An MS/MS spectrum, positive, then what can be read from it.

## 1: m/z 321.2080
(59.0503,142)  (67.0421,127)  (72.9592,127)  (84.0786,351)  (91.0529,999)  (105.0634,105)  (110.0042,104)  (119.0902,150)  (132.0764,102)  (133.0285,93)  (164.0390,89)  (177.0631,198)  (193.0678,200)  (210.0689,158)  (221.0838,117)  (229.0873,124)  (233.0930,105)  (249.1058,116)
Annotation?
Low-mass fragments fit 59.0503 C3H7O+. Retention time: 1.8 min.

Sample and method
Source: Antarctic bacteria
Acquired on: Agilent QTOF
Treatment: sodium nitroprusside (SNP)
Medium: YEME
Study: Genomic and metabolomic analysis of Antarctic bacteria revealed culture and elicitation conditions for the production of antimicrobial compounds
